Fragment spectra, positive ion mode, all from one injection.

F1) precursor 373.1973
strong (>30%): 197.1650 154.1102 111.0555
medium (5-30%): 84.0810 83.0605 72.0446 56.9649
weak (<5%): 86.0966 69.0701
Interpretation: Tentative formulas, best first: C17H29N2O7+ (score 0.57, explains 89%). Under C17H29N2O7+: fragments: 197.1650 C11H21N2O+, 111.0555 C5H7N2O+, 86.0966 C5H12N+, 84.0810 C5H10N+, 83.0605 C4H7N2+, 72.0446 C3H6NO+, 69.0701 C5H9+. Precursor loses C6H8O6 to 197.1650. Collision energy 80.

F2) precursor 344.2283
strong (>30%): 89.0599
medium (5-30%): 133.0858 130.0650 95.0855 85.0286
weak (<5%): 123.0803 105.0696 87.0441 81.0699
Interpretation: Tentatively heptaethylene glycol, OCCOCCOCCOCCOCCOCCOCCO (C14H30O8, [M+NH4]+). Class: Organooxygen compounds. Collision energy 50.
Fragment ions: 133.0858 = C6H13O3+; 123.0803 = C8H11O+; 105.0696 = C8H9+; 95.0855 = C7H11+; 89.0599 = C4H9O2+; 87.0441 = C4H7O2+; 85.0286 = C4H5O2+; 81.0699 = C6H9+
Candidates for C14H30O8 [M+NH4]+, with the chance of each: heptaethylene glycol, OCCOCCOCCOCCOCCOCCOCCO 61%; not listed 39%

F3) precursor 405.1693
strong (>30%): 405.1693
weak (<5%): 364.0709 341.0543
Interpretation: Best ion formula, uncertain: C17H29N2O7S+. This ion alone may not settle the call. Collision energy 10.

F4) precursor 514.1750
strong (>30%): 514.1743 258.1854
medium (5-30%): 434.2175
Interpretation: Best ion formula, uncertain: C23H32NO10S+. Collision energy 10.
Fragment ions: 514.1743 = precursor; 434.2175 = C23H32NO7+ loss of SO3; 258.1854 = C17H24NO+

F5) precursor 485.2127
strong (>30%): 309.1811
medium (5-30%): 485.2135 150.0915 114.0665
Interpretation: Tentative formulas, best first: C21H30N6NaO6+ (score 0.20, explains 90%). Precursor loses C6H8O6 to 309.1811. Small ions: 150.0915 C9H12NO+, 114.0665 C4H8N3O+. Collision energy 20.

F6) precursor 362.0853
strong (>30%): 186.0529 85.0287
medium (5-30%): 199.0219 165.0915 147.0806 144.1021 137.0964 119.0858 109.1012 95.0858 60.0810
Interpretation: Likely formula C15H17NO8 ([M+Na]+, ion C15H17NNaO8+). Class: Organooxygen compounds. This scan alone may not settle the call. Collision energy 40.
Fragment ions: 199.0219 = C6H8NaO6+; 186.0529 = C9H9NNaO2+; 165.0915 = C10H13O2+; 147.0806 = C10H11O+; 144.1021 = C7H14NO2+; 137.0964 = C9H13O+; 119.0858 = C9H11+; 109.1012 = C8H13+; 95.0858 = C7H11+; 85.0287 = C4H5O2+; 60.0810 = C3H10N+

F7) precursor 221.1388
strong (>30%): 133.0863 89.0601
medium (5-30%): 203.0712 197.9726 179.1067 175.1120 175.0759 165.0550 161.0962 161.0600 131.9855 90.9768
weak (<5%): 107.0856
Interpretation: Likely formula C10H20O5 ([M+H]+, ion C10H21O5+). This scan alone may not settle the call. Collision energy 20.
Fragment ions: 133.0863 = C6H13O3+ loss of C4H8O2; 107.0856 = C8H11+; 89.0601 = C4H9O2+
Candidates, with the chance of each: 15-Crown-5, C1COCCOCCOCCOCCO1 as [M+H]+ 45%; pentaethylene glycol, OCCOCCOCCOCCOCCO as [M+H-H2O]+ 12%; not listed 43%

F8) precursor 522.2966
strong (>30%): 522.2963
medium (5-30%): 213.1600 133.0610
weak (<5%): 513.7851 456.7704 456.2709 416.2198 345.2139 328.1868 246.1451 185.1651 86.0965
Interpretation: Small ions: 86.0965 C5H12N+. Collision energy 10.

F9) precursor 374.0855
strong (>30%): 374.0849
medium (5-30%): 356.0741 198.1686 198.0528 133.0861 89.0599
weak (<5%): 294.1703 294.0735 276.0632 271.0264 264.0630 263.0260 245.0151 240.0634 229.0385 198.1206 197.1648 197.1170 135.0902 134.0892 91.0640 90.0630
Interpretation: Likely formula C16H17NO8 ([M+Na]+, ion C16H17NNaO8+). This scan alone may not settle the call. Collision energy 20.
Fragment ions: 374.0849 = precursor; 356.0741 = C16H15NNaO7+ loss of H2O; 294.0735 = C15H13NNaO4+ loss of CH4O4; 264.0630 = C14H11NNaO3+; 240.0634 = C12H11NNaO3+; 198.0528 = C10H9NNaO2+; 133.0861 = C6H13O3+; 89.0599 = C4H9O2+

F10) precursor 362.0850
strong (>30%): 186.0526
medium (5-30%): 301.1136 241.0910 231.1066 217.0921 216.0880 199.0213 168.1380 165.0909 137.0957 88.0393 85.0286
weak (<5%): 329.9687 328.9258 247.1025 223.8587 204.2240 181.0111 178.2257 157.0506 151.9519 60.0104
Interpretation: Best ion formula, uncertain: C15H17NNaO8+. Class: Organooxygen compounds. Collision energy 30.
Fragment ions: 216.0880 = C9H14NO5+; 199.0213 = C6H8NaO6+; 186.0526 = C9H9NNaO2+; 181.0111 = C6H6NaO5+; 165.0909 = C10H13O2+; 157.0506 = C7H9O4+; 137.0957 = C9H13O+; 88.0393 = C3H6NO2+; 85.0286 = C4H5O2+

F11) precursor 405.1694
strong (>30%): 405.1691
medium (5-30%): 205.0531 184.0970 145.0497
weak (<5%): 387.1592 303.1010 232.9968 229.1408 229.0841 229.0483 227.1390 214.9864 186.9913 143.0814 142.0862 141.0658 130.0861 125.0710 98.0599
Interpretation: Best ion formula, uncertain: C17H29N2O7S+. This ion alone may not settle the call. Collision energy 25.
Fragment ions: 405.1691 = precursor; 387.1592 = C17H27N2O6S+ loss of H2O; 303.1010 = C12H19N2O5S+; 229.0483 = C5H13N2O6S+; 227.1390 = C11H19N2O3+; 205.0531 = C8H13O4S+; 186.9913 = C3H7O7S+; 184.0970 = C9H14NO3+; 145.0497 = C6H9O4+; 143.0814 = C6H11N2O2+; 142.0862 = C7H12NO2+; 141.0658 = C6H9N2O2+; 130.0861 = C6H12NO2+; 125.0710 = C6H9N2O+; 98.0599 = C5H8NO+

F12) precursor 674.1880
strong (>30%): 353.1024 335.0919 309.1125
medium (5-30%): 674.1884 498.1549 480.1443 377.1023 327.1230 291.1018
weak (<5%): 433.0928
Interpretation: Tentative formulas, best first: C35H32NO13+ (score 0.85, explains 95%). Under C35H32NO13+: peaks explained: 498.1549 C29H24NO7+, 480.1443 C29H22NO6+, 433.0928 C24H17O8+, 377.1023 C22H17O6+, 353.1024 C20H17O6+, 335.0919 C20H15O5+, 327.1230 C19H19O5+, 309.1125 C19H17O4+, 291.1018 C19H15O3+. Precursor loses C6H8O6 to 498.1549. Collision energy 25.

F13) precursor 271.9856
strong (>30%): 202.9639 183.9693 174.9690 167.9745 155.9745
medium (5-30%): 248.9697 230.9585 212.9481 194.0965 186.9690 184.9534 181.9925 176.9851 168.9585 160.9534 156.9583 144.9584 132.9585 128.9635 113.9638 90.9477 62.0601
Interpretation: Likely iron adduct ion: FeC8H10NO6+. Collision energy 25.

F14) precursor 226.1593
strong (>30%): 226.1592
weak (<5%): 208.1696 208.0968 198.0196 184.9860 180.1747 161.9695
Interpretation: Ion formula C16H20N+; adduct and structure open. This scan alone may not settle the call. Collision energy 10.

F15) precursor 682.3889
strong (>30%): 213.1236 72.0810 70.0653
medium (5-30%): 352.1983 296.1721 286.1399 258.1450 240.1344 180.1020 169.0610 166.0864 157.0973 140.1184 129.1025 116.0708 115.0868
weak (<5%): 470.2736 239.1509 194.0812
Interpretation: Likely formula C30H51N9O9 ([M+H]+, ion C30H52N9O9+). This scan alone may not settle the call. Collision energy 40.
Fragment ions: 470.2736 = C20H36N7O6+; 352.1983 = C16H26N5O4+; 296.1721 = C13H22N5O3+; 286.1399 = C12H20N3O5+; 258.1450 = C11H20N3O4+; 240.1344 = C11H18N3O3+; 239.1509 = C11H19N4O2+; 213.1236 = C10H17N2O3+; 194.0812 = C10H12NO3+; 180.1020 = C10H14NO2+; 169.0610 = C7H9N2O3+; 166.0864 = C9H12NO2+; 157.0973 = C7H13N2O2+; 140.1184 = C7H14N3+; 129.1025 = C6H13N2O+; 116.0708 = C5H10NO2+; 115.0868 = C5H11N2O+; 72.0810 = C4H10N+; 70.0653 = C4H8N+

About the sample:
Organism listed for the study: Homo sapiens
Project: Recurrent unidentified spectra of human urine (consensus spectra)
